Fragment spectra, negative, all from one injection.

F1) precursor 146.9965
50.9977 = 2
59.0134 = 7 [C2H3O2- loss of C2HClN2]
71.0499 = 38
91.9778 = 3
111.0196 = 100 [C4H3N2O2- loss of HCl]
129.0882 = 2
140.0456 = 2
Interpretation: Ion C4H4ClN2O2-, likely [M-H]- of C4H5ClN2O2; structure open. A better scan would help confirm this. Estimated probability 0.78. The spectrum may be mixed. Elutes at 107 s. CE 35.

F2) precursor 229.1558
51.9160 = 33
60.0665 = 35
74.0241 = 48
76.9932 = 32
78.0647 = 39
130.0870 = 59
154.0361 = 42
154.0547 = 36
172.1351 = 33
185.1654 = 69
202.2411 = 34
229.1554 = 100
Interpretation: Best ion formula, uncertain: C11H21N2O3-. Elutes at 110 s. CE 35.

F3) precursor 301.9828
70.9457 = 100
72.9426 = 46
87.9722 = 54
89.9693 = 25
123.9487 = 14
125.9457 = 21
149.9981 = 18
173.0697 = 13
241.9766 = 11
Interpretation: Reads as inorganic or metal-containing ion. Estimated probability 0.80. Elutes at 127 s. CE 35.

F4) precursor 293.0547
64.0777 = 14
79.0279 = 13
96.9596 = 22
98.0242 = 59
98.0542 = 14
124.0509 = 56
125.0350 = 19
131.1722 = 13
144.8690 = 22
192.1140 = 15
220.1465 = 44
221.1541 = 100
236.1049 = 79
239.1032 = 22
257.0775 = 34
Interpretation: Ion C10H14ClN2O6-, likely [M+Cl]- of C10H14N2O6; structure open. Much of the strong signal is not assigned to this ion. Elutes at 144 s. CE 35.

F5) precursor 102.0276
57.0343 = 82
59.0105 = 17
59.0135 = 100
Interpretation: Ion C4H5O3-, likely [M-H]- of C4H6O3; structure open. The selected precursor is its M+1 isotope peak. Estimated probability 0.89. Elutes at 145 s. CE 35.

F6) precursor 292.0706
55.9627 = 9
92.1035 = 10
98.0241 = 10 [C4H4NO2-]
103.9602 = 10
124.0513 = 100 [C5H6N3O-]
135.0305 = 14
164.8382 = 9
173.1411 = 10
256.0932 = 19 [C10H14N3O5- loss of HCl]
Interpretation: [M+Cl]- of C10H15N3O5; best candidate, uncertain: 5-Methylcytidine, Cc1cn(C2OC(CO)C(O)C2O)c(=O)nc1N. Estimated probability 0.56. Elutes at 146 s. CE 35.
Ranked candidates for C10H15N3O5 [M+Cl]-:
  5-Methylcytidine, Cc1cn(C2OC(CO)C(O)C2O)c(=O)nc1N (0.56)
  other (0.44)

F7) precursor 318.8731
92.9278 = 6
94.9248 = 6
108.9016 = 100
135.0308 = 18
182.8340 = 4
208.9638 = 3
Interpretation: Reads as inorganic or metal-containing ion. Estimated probability 0.80. Elutes at 148 s. CE 35.

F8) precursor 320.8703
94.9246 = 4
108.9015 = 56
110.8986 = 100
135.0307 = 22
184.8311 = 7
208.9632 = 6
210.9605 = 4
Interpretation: Reads as inorganic or metal-containing ion. Estimated probability 0.80. Elutes at 148 s. CE 35.

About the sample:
Species: Vibrio cholerae
MS platform: Thermo Fusion Orbitrap
Study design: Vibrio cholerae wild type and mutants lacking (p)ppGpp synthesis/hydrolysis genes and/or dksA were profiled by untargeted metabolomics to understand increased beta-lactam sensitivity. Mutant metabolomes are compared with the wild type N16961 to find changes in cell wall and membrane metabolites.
Sample metadata: method: hilic neg; strain: N16961 background; material: bacterial cells
Study: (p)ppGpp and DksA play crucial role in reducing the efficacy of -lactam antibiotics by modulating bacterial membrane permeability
